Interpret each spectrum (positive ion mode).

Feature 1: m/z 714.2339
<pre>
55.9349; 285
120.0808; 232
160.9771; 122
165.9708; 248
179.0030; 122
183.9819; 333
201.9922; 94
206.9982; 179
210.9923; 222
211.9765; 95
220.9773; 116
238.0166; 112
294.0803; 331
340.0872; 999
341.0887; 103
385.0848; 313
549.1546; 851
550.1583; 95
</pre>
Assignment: Fragments with one fitting formula: 120.0808 C8H10N+. Elutes at 2.7 min. Energy setting: 30.

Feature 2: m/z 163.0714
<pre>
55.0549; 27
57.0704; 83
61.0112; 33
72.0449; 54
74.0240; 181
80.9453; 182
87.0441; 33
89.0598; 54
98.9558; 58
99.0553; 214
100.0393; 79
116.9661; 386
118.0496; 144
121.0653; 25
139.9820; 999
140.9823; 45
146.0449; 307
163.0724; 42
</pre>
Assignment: Mass differences fit NH3 to 146.0449. Fragments with one fitting formula: 146.0449 C5H8NO4+, 118.0496 C4H8NO3+, 100.0393 C4H6NO2+, 99.0553 C4H7N2O+, 89.0598 C4H9O2+, 74.0240 C2H4NO2+, 72.0449 C3H6NO+. The spectrum may be mixed. Elutes at 1.7 min. Energy setting: 30.

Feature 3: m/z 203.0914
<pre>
59.0497; 65 = C3H7O+ loss of C6H8O4
60.0449; 52
69.0340; 45 = C4H5O+ loss of C5H10O4
70.0577; 32
84.0447; 87
85.0286; 43 = C4H5O2+ loss of C5H10O3
86.0965; 89
87.0442; 48 = C4H7O2+ loss of C5H8O3
97.0284; 999 = C5H5O2+ loss of C4H10O3
99.0435; 34
102.0550; 40
114.0549; 29
130.0497; 155
132.1022; 62
140.0339; 38
148.0612; 38
186.0762; 41
186.0916; 80
</pre>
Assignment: Ion formula C9H15O5+; adduct and structure open. A better scan would help confirm this. Estimated probability 0.94. Elutes at 2.1 min. Energy setting: 30.

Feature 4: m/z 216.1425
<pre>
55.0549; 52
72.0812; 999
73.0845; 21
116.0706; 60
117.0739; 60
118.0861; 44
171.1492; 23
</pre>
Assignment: [M+H]+ of C10H18N2O3; probably Valylproline, CC(C)C(N)C(=O)N1CCCC1C(=O)O or a near isomer. What was isolated is the M+1 isotope of that ion. Estimated probability 0.71. Elutes at 2.3 min. Energy setting: 30.

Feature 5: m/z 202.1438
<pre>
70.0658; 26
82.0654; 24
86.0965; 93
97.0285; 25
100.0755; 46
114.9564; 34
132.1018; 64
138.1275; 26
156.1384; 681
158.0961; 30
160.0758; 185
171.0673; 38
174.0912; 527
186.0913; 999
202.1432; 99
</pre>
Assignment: C10H20NO3+; most likely C10H19NO3 as [M+H]+. No structure assigned. Some main peaks are unassigned, so the spectrum may be mixed. Elutes at 2.8 min. Energy setting: 30.

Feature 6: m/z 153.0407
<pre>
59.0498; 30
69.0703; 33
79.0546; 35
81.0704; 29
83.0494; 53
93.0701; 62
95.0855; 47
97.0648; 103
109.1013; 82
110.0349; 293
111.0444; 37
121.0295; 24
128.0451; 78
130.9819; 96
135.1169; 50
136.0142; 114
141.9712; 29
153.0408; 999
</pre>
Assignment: Ion formula C5H5N4O2+; adduct and structure open. Elutes at 2.0 min. Energy setting: 30.

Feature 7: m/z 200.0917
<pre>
69.0703; 39
84.0444; 52 = C4H6NO+ loss of C5H8O3
86.0965; 110 = C5H12N+ loss of C4H2O4
126.0912; 157 = C7H12NO+ loss of C2H2O3
128.9509; 103
130.9668; 49
131.9740; 39
146.9612; 84
148.9769; 87
154.0861; 999 = C8H12NO2+ loss of CH2O2
155.0904; 37
156.1019; 71 = C8H14NO2+ loss of CO2
171.9917; 35
176.9591; 67
176.9726; 39
177.9563; 48
182.0800; 45
200.0914; 219 = precursor
</pre>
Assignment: Best ion formula, uncertain: C9H14NO4+. Estimated probability 0.89. The spectrum may be mixed. Elutes at 3.2 min. Energy setting: 30.

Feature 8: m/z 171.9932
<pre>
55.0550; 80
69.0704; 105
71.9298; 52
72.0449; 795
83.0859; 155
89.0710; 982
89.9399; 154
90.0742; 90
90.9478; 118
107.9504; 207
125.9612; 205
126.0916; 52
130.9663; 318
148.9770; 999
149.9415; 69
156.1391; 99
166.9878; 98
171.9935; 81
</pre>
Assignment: Likely inorganic or metal-containing ion. A better scan would help confirm this. Estimated probability 0.78. Elutes at 3.8 min. Energy setting: 30.

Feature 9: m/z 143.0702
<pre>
50.4178; 382
70.5945; 398
85.0286; 999 = C4H5O2+ loss of C3H6O
</pre>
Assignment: Ion formula C7H11O3+; adduct and structure open. A better scan would help confirm this. Estimated probability 0.97. Elutes at 2.4 min. Energy setting: 30.

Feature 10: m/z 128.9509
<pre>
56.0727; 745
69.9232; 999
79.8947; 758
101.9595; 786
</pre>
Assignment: Likely inorganic or metal-containing ion. Estimated probability 0.65. Elutes at 4.1 min. Energy setting: 30.

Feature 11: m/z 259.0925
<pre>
57.0341; 32
84.0810; 61 = C5H10N+ loss of C5H5NO6
87.0442; 23
97.0286; 25
110.0239; 28
127.0501; 999 = C5H7N2O2+ loss of C5H8O4
133.0493; 25
142.1226; 73
148.8519; 23
173.1282; 32
</pre>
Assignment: [M+H]+ of C10H14N2O6; a weak lead is 5-Methyluridine, Cc1cn(C2OC(CO)C(O)C2O)c(=O)[nH]c1=O or something close to it. Estimated probability 0.68. Elutes at 1.9 min. Energy setting: 30.
Chance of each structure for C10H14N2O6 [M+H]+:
- 5-Methyluridine, Cc1cn(C2OC(CO)C(O)C2O)c(=O)[nH]c1=O 0.45
- none of these 0.55

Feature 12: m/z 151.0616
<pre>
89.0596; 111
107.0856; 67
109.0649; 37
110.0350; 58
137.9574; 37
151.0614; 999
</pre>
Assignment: Best ion formula, uncertain: C6H7N4O+. The spectrum may be mixed. Elutes at 2.9 min. Energy setting: 30.

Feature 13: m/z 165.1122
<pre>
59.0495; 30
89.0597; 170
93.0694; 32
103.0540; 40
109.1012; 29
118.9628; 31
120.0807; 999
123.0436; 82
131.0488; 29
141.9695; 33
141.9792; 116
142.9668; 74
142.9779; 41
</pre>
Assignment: Fragments with one fitting formula: 120.0807 C8H10N+, 89.0597 C4H9O2+. Elutes at 3.6 min. Energy setting: 30.

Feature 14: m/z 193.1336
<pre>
58.0658; 150 = C3H8N+ loss of C8H9NO
59.0498; 223 = C3H7O+ loss of C8H10N2
69.0706; 166 = C5H9+ loss of C6H8N2O
70.0656; 114 = C4H8N+ loss of C7H9NO
97.0647; 213 = C6H9O+ loss of C5H8N2
97.0760; 201 = C5H9N2+ loss of C6H8O
117.0545; 114
120.0810; 120 = C8H10N+ loss of C3H7NO
135.0440; 543
137.1073; 181 = C8H13N2+ loss of C3H4O
141.9703; 131
147.0917; 189 = C9H11N2+ loss of C2H6O
148.1122; 240 = C10H14N+ loss of CH3NO
149.0593; 157
170.9729; 154
175.1232; 215 = C11H15N2+ loss of H2O
176.1072; 999 = C11H14NO+ loss of NH3
193.1340; 934 = precursor
</pre>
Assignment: Best ion formula, uncertain: C11H17N2O+. Estimated probability 0.53. Elutes at 4.3 min. Energy setting: 30.

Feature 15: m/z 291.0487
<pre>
66.0860; 61
72.0816; 100 = C4H10N+
86.0968; 104
114.0368; 77
144.1022; 164
164.1075; 101
175.0017; 999
237.1603; 373
238.1119; 67
291.0488; 346 = precursor
</pre>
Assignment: C10H12KN4O4+; most likely C10H12N4O4 as [M+K]+. No structure assigned. Another ion of the same compound would help confirm this. Estimated probability 0.86. Elutes at 1.7 min. Energy setting: 30.

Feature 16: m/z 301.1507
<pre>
55.0549; 111 = C4H7+
69.0703; 88 = C5H9+
70.0657; 175 = C4H8N+
72.0813; 999 = C4H10N+
83.0858; 195 = C6H11+
86.0968; 96 = C5H12N+
87.0554; 80 = C3H7N2O+
96.0807; 352 = C6H10N+
141.1021; 521 = C7H13N2O+ loss of C5H8N2O4
157.0614; 75 = C6H9N2O3+ loss of C6H12N2O2
185.0553; 306 = C7H9N2O4+ loss of C5H12N2O
193.0971; 91 = C10H13N2O2+ loss of C2H8N2O3
202.0820; 604 = C7H12N3O4+ loss of C5H9NO
211.1079; 87 = C10H15N2O3+ loss of C2H6N2O2
239.1025; 413 = C11H15N2O4+ loss of CH6N2O
256.1291; 422 = C11H18N3O4+ loss of CH3NO
284.1786; 112
301.1498; 273 = precursor
</pre>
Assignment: C12H21N4O5+; most likely C12H20N4O5 as [M+H]+. No structure assigned. Estimated probability 0.90. Elutes at 4.2 min. Energy setting: 30.
Chance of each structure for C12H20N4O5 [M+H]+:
- C=C(NC(=O)C(N)C(C)C)C(=O)NC(CC(N)=O)C(=O)O (in silico) 0.11
- C=C(NC(C(N)=O)C(C)C)C(=O)NC(CC(N)=O)C(=O)O (in silico) 0.03
- none of these 0.86

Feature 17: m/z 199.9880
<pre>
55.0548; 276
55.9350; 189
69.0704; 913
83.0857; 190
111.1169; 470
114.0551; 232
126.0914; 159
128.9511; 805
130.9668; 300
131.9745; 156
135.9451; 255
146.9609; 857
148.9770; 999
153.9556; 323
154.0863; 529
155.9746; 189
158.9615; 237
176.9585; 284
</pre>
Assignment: Likely inorganic or metal-containing ion. Estimated probability 0.80. Elutes at 3.7 min. Energy setting: 30.

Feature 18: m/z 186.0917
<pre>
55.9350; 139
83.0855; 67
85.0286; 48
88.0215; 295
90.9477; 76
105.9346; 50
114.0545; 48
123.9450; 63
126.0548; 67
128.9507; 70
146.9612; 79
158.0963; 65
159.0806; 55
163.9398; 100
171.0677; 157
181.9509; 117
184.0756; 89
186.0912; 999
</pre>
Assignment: Mass differences fit HCN to 159.0806, CO to 158.0963. Fragments with one fitting formula: 158.0963 C11H12N+. Elutes at 2.7 min. Energy setting: 30.

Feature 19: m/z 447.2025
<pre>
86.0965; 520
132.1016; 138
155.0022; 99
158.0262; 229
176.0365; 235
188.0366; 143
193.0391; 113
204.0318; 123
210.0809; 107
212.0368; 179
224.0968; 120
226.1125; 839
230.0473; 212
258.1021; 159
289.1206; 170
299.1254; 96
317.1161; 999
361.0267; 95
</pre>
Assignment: Fragments with one fitting formula: 132.1016 C6H14NO2+, 86.0965 C5H12N+. Elutes at 1.6 min. Energy setting: 30.

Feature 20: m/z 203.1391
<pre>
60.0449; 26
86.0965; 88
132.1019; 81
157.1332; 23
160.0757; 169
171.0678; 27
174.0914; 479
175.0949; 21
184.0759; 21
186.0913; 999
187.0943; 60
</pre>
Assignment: C9H19N2O3+; most likely C9H18N2O3 as [M+H]+. No structure assigned. Some main peaks are unassigned, so the spectrum may be mixed. The spectrum may be mixed. Elutes at 2.8 min. Energy setting: 30.

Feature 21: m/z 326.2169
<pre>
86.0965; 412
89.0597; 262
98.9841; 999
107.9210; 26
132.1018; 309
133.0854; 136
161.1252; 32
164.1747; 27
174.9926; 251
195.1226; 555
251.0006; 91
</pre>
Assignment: Fragments with one fitting formula: 132.1018 C6H14NO2+, 89.0597 C4H9O2+, 86.0965 C5H12N+. Elutes at 1.6 min. Energy setting: 30.

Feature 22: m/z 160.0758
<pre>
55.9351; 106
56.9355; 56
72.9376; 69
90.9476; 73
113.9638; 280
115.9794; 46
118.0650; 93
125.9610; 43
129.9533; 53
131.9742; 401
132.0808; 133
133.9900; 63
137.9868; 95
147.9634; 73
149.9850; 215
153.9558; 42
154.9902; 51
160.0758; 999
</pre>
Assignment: Ion formula C10H10NO+; adduct and structure open. A better scan would help confirm this. The spectrum may be mixed. Elutes at 2.1 min. Energy setting: 30.

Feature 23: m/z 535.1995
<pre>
152.0568; 999 = C5H6N5O+
153.0600; 32
239.0977; 23
268.1040; 80 = C10H14N5O4+
299.0613; 25
387.1080; 21
</pre>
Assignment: Best ion formula, uncertain: C20H27N10O8+. Another ion of the same compound would help confirm this. Estimated probability 0.52. Elutes at 1.7 min. Energy setting: 30.

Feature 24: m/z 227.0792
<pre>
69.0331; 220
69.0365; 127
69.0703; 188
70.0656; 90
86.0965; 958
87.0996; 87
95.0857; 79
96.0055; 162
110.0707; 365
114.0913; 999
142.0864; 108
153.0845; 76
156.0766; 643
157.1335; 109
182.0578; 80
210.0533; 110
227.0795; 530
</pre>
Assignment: Ion formula C11H12N2NaO2+; adduct and structure open. Another ion of the same compound would help confirm this. Elutes at 4.5 min. Energy setting: 30.

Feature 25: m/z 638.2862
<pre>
59.0497; 61 = C3H7O+
81.0336; 68 = C5H5O+
85.0285; 418 = C4H5O2+
97.0284; 799 = C5H5O2+
103.0388; 61 = C4H7O3+
109.0288; 45 = C6H5O2+
113.0599; 48 = C6H9O2+
117.0545; 62 = C5H9O3+
127.0392; 82 = C6H7O3+
127.0754; 42 = C7H11O2+
143.0703; 999 = C7H11O3+
144.0737; 42
145.0490; 46 = C6H9O4+
155.0701; 59 = C8H11O3+
185.0806; 89 = C9H13O4+
203.0916; 229 = C9H15O5+
221.1018; 348 = C9H17O6+
273.7725; 38
</pre>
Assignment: C24H48NO18+; most likely C24H44O18 as [M+NH4]+. No structure assigned. Estimated probability 0.88. Elutes at 2.4 min. Energy setting: 30.

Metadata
Mass spectrometer: Thermo Scientific Q Exactive Plus
Accession: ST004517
